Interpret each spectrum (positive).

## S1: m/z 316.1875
86.0967 100 C5H12N+
70.0656 56 C4H8N+
199.1809 23 C11H23N2O+
116.0708 13 C5H10NO2+
84.0810 11 C5H10N+
157.0973 11 C7H13N2O2+
173.1287 10 C8H17N2O2+
185.0927 8 C8H13N2O3+
227.1758 8 C12H23N2O2+ (loss of C2H3NO3)
129.1023 8
72.0813 6 C4H10N+
84.0448 6 C4H6NO+
203.1395 6 C9H19N2O3+
229.1553 5 C11H21N2O3+ (loss of C3H5NO2)
110.0716 4 C5H8N3+
60.0449 4 C2H6NO+
316.1848 4 C14H26N3O5+ precursor
216.1234 4
219.1342 4
87.1000 3
102.0551 3
147.1129 3
ID: Tentatively Ser-Leu-Pro, CC(C)CC(NC(=O)C(N)CO)C(=O)N1CCCC1C(=O)O or a related isomer (C14H25N3O5, [M+H]+). Class: Carboxylic acids and derivatives. (p = 0.52). Retention time: 1.3 min.
Structure candidates for C14H25N3O5 [M+H]+, most likely first: Ser-Ile-Pro, CCC(C)C(NC(=O)C(N)CO)C(=O)N1CCCC1C(=O)O: 17% | Ser-Leu-Pro, CC(C)CC(NC(=O)C(N)CO)C(=O)N1CCCC1C(=O)O: 5% | Ile-Ser-Pro, CCC(C)C(N)C(=O)NC(CO)C(=O)N1CCCC1C(=O)O: 5% | none of these: 73%

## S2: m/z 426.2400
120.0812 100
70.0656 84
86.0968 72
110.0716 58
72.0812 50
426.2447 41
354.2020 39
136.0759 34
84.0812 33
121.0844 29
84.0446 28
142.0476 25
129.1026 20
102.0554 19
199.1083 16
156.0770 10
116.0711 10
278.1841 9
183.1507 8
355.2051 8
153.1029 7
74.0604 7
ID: Candidate ion formulas, none certain: C24H32N3O4+ (84% of fragment height). By mass alone: 156.0770 C6H10N3O2+, 153.1029 C8H13N2O+, 136.0759 C8H10NO+, 120.0812 C8H10N+, 116.0711 C5H10NO2+, 110.0716 C5H8N3+, 102.0554 C4H8NO2+, 86.0968 C5H12N+, 84.0812 C5H10N+, 84.0446 C4H6NO+, 74.0604 C3H8NO+, 72.0812 C4H10N+, 70.0656 C4H8N+. Possible markers: 136.0759 (tyrosine immonium), 120.0812 (phenylalanine immonium), 110.0716 (histidine immonium). Retention time: 1.3 min.

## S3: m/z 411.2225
411.2228 100 C17H32N4NaO6+ precursor
86.0967 29 C5H12N+
70.0655 26 C4H8N+
264.1687 25 C12H23N3NaO2+
310.1742 21 C13H25N3NaO4+
72.0812 21 C4H10N+
102.0552 13 C4H8NO2+
349.2219 12 C16H30N4NaO3+ (loss of CH2O3)
84.0810 12 C5H10N+
129.1025 10
110.0715 10 C5H8N3+
211.1058 9 C8H16N2NaO3+
292.1637 9 C13H23N3NaO3+
120.0813 8 C8H10N+
311.1328 7 C11H20N4NaO5+
136.0757 6 C8H10NO+
84.0448 6 C4H6NO+
201.1239 5 C9H17N2O3+
393.2119 5 C17H30N4NaO5+ (loss of H2O)
130.0862 4 C6H12NO2+
169.1349 3
166.0865 2 C9H12NO2+
ID: Ion C17H32N4NaO6+, likely [M+Na]+ of C17H32N4O6; structure open. (p = 0.88). Retention time: 1.3 min.

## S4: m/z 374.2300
86.0967 100 C5H12N+
199.1810 34 C11H23N2O+
227.1761 12 C12H23N2O2+
72.0812 10 C4H10N+
173.1290 10 C8H17N2O2+
129.1026 9
148.0608 9 C5H10NO4+
261.1449 9 C11H21N2O5+
84.0810 6 C5H10N+
120.0810 6 C8H10N+
201.1239 5 C9H17N2O3+
175.1079 4 C7H15N2O3+
87.0999 3
70.0656 3
110.0718 3
147.1132 2
130.0502 2
200.1844 2
ID: Tentatively Ile-Ile-Glu, CCC(C)C(N)C(=O)NC(C(=O)NC(CCC(=O)O)C(=O)O)C(C)CC or a related isomer (C17H31N3O6, [M+H]+). (p = 0.51). Retention time: 1.3 min.
Structure candidates for C17H31N3O6 [M+H]+, most likely first: Ile-Ile-Glu, CCC(C)C(N)C(=O)NC(C(=O)NC(CCC(=O)O)C(=O)O)C(C)CC: 16% | Leu-Leu-Glu, CC(C)CC(N)C(=O)NC(CC(C)C)C(=O)NC(CCC(=O)O)C(=O)O: 10% | Ile-Leu-Glu, CCC(C)C(N)C(=O)NC(CC(C)C)C(=O)NC(CCC(=O)O)C(=O)O: 7% | Leu-Ile-Glu, CCC(C)C(NC(=O)C(N)CC(C)C)C(=O)NC(CCC(=O)O)C(=O)O: 5% | none of these: 62%

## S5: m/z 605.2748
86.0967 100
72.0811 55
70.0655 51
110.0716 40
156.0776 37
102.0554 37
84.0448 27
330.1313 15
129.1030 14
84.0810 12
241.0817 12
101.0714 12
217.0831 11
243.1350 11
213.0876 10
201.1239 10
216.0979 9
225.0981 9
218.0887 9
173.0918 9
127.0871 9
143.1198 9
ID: By mass alone: 173.0918 C7H13N2O3+, 127.0871 C6H11N2O+, 110.0716 C5H8N3+, 102.0554 C4H8NO2+, 101.0714 C4H9N2O+, 86.0967 C5H12N+, 84.0810 C5H10N+, 84.0448 C4H6NO+, 72.0811 C4H10N+, 70.0655 C4H8N+. Possible markers: 110.0716 (histidine immonium), 86.0967 (leucine or isoleucine immonium), 84.0448 (glutamate or glutamine fragment). Retention time: 1.3 min.

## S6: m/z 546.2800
86.0967 100 C5H12N+
72.0812 75 C4H10N+
70.0656 56 C4H8N+
129.1025 25
185.1652 20 C10H21N2O+
84.0812 19 C5H10N+
245.0776 17 C9H13N2O6+
147.0768 15 C5H11N2O3+
110.0713 15 C5H8N3+
217.0827 14 C8H13N2O5+
171.1134 13 C8H15N2O2+
101.0710 11 C4H9N2O+
201.0872 8 C8H13N2O4+
229.1190 8 C10H17N2O4+
84.0449 8 C4H6NO+
187.1085 7 C8H15N2O3+
159.0768 7 C6H11N2O3+
102.0552 7 C4H8NO2+
300.1574 6
201.1232 6 C9H17N2O3+
129.0659 5 C5H9N2O2+
143.1184 5 C7H15N2O+
ID: Ion formula probably C23H40N5O10+. This spectrum alone may not be enough to confirm it. (p = 0.74). Retention time: 1.3 min.

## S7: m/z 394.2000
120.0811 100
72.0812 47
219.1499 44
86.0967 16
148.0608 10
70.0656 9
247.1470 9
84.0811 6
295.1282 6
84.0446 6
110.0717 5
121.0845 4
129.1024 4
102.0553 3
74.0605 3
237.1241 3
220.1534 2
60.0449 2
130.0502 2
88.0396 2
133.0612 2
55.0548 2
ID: By mass alone: 148.0608 C5H10NO4+, 120.0811 C8H10N+, 86.0967 C5H12N+, 84.0811 C5H10N+, 84.0446 C4H6NO+, 72.0812 C4H10N+, 70.0656 C4H8N+. Possible markers: 120.0811 (phenylalanine immonium), 86.0967 (leucine or isoleucine immonium). Retention time: 1.2 min.

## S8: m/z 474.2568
86.0967 100 C5H12N+
72.0812 98 C4H10N+
143.1183 31 C7H15N2O+
171.1132 25 C8H15N2O2+
229.1190 24 C10H17N2O4+
70.0656 23 C4H8N+
187.0720 17 C7H11N2O4+
129.1025 16
201.1240 14 C9H17N2O3+
84.0446 12 C4H6NO+
228.1345 12 C10H18N3O3+
201.0873 11 C8H13N2O4+
102.0553 11 C4H8NO2+
183.1133 10 C9H15N2O2+
84.0810 9 C5H10N+
199.1817 9 C11H23N2O+
286.1397 8 C12H20N3O5+
147.0769 8 C5H11N2O3+
200.1394 8 C9H18N3O2+
157.0973 7 C7H13N2O2+
270.1813 7 C13H24N3O3+
187.1074 6 C8H15N2O3+
ID: Ion C20H36N5O8+, likely [M+H]+ of C20H35N5O8; structure open. (p = 0.74). Retention time: 1.3 min.

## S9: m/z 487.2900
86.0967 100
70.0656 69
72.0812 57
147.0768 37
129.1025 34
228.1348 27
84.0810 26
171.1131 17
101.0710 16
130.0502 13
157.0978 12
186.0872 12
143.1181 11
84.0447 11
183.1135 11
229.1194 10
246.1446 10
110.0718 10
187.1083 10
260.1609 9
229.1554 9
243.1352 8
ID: By mass alone: 171.1131 C8H15N2O2+, 157.0978 C7H13N2O2+, 147.0768 C5H11N2O3+, 143.1181 C7H15N2O+, 130.0502 C5H8NO3+, 110.0718 C5H8N3+, 101.0710 C4H9N2O+, 86.0967 C5H12N+, 84.0810 C5H10N+, 84.0447 C4H6NO+, 72.0812 C4H10N+, 70.0656 C4H8N+. Possible markers: 86.0967 (leucine or isoleucine immonium), 84.0810 (lysine or pipecolate immonium), 70.0656 (proline immonium). Retention time: 1.3 min.

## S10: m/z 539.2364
136.0764 100 C8H10NO+
72.0812 86 C4H10N+
265.1183 56 C13H17N2O4+
120.0813 51 C8H10N+
70.0656 49 C4H8N+
148.0605 43 C5H10NO4+
86.0970 40 C5H12N+
293.1139 33 C14H17N2O5+
102.0552 32 C4H8NO2+
129.1026 26
84.0810 23 C5H10N+
84.0448 23 C4H6NO+
110.0717 22 C5H8N3+
247.1306 14
245.0768 10 C9H13N2O6+
229.1191 8 C10H17N2O4+
202.0877 8
226.1553 7 C11H20N3O2+
217.9029 7
305.1333 6
159.8084 6
130.0498 6 C5H8NO3+
ID: Ion C24H35N4O10+, likely [M+H]+ of C24H34N4O10; structure open. This scan alone may not settle the call. (p = 0.84). Retention time: 1.3 min.
Structure candidates for C24H34N4O10 [M+H]+, most likely first: CC(C)C(NC(=O)C(CCC(=O)O)NC(=O)C(Cc1ccc(O)cc1)NC(=O)C(N)CCC(=O)O)C(=O)O (in silico): 6% | CC(C)C(NC(=O)C(CCC(=O)O)NC(=O)C(CCC(=O)O)NC(=O)C(N)Cc1ccc(O)cc1)C(=O)O (in silico): 5% | none of these: 89%

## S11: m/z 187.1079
70.0656 100 C4H8N+
146.0604 54
187.1081 16 C8H15N2O3+ precursor
118.0653 13
144.0811 10
141.0661 9 C6H9N2O2+ (loss of C2H6O)
102.0552 8 C4H8NO2+ (loss of C4H7NO)
84.0447 6 C4H6NO+
170.0603 5
72.0812 5 C4H10N+
96.0446 3
86.0966 2
169.0764 2
124.0396 2
ID: Tentatively H-pro-ala-oh, CC(NC(=O)C1CCCN1)C(=O)O or a related isomer (C8H14N2O3, [M+H]+). (p = 0.62). Retention time: 1.3 min.
Structure candidates for C8H14N2O3 [M+H]+, most likely first: H-pro-ala-oh, CC(NC(=O)C1CCCN1)C(=O)O: 62% | none of these: 38%

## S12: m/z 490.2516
86.0967 100 C5H12N+
72.0812 37 C4H10N+
145.0975 36 C6H13N2O2+
173.0924 30 C7H13N2O3+
102.0552 25 C4H8NO2+
132.1024 25 C6H14NO2+
70.0655 24 C4H8N+
84.0446 19 C4H6NO+
74.0605 16 C3H8NO+
187.1083 16 C8H15N2O3+
187.0717 16 C7H11N2O4+
159.0771 14 C6H11N2O3+
101.0712 13 C4H9N2O+
159.1130 13 C7H15N2O2+
129.1026 13
243.1355 11
254.1498 10 C12H20N3O3+
197.1291 10 C10H17N2O2+
300.1538 9
201.0873 9 C8H13N2O4+
143.1185 9 C7H15N2O+
84.0811 9 C5H10N+
ID: Ion formula probably C20H36N5O9+. This ion alone may not settle the call. (p = 0.84). Retention time: 1.2 min.

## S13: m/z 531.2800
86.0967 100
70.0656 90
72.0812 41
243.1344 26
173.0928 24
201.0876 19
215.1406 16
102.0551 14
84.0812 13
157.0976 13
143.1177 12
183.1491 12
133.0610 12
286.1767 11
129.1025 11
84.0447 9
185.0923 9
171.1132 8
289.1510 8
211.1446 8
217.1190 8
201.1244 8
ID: By mass alone: 173.0928 C7H13N2O3+, 171.1132 C8H15N2O2+, 157.0976 C7H13N2O2+, 102.0551 C4H8NO2+, 86.0967 C5H12N+, 84.0812 C5H10N+, 84.0447 C4H6NO+, 72.0812 C4H10N+, 70.0656 C4H8N+. Possible markers: 86.0967 (leucine or isoleucine immonium), 70.0656 (proline immonium). Retention time: 1.3 min.

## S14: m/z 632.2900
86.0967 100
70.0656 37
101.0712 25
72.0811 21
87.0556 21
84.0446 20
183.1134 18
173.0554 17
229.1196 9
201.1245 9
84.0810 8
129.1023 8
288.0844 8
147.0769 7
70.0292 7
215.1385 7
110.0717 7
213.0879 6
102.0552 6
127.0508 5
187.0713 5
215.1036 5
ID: By mass alone: 173.0554 C6H9N2O4+, 147.0769 C5H11N2O3+, 127.0508 C5H7N2O2+, 110.0717 C5H8N3+, 102.0552 C4H8NO2+, 101.0712 C4H9N2O+, 87.0556 C3H7N2O+, 86.0967 C5H12N+, 84.0810 C5H10N+, 84.0446 C4H6NO+, 72.0811 C4H10N+, 70.0656 C4H8N+, 70.0292 C3H4NO+. Possible markers: 86.0967 (leucine or isoleucine immonium), 84.0446 (glutamate or glutamine fragment), 70.0656 (proline immonium). Retention time: 1.3 min.

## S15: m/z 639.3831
70.0656 100 C4H8N+
169.0976 54 C8H13N2O2+
244.1655 51 C11H22N3O3+
141.1021 39 C7H13N2O+
639.3869 30 C29H51N8O8+ precursor
86.0966 25 C5H12N+
147.1133 22 C6H15N2O2+
183.1496 22 C10H19N2O+
325.1871 20
129.1024 19
396.2251 19 C18H30N5O5+
264.1711 18 C14H22N3O2+
211.1442 17 C11H19N2O2+
351.2021 13
341.1839 13
84.0809 12 C5H10N+
226.1555 8 C11H20N3O2+
282.1836 6
110.0716 6 C5H8N3+
358.2105 5
120.0806 5 C8H10N+
102.0551 5 C4H8NO2+
ID: Tentatively CC(C)CC(NC(=O)C1CCCN1C(=O)C(C)N)C(=O)NC(CC(N)=O)C(=O)N1CCCC1C(=O)NC(CCCCN)C(=O)O or a related isomer (C29H50N8O8, [M+H]+). (p = 0.52). Retention time: 1.3 min.
Structure candidates for C29H50N8O8 [M+H]+, most likely first: CC(C)CC(NC(=O)C1CCCN1C(=O)C(C)N)C(=O)NC(CC(N)=O)C(=O)N1CCCC1C(=O)NC(CCCCN)C(=O)O: 28% | none of these: 72%

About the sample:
Organism: Mus musculus
MS platform: Q Exactive
Material: duodenum
Extract: methanol-water (1:1)
Method: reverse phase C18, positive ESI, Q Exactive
Data set: ABX 3D Mouse Plates 1-16
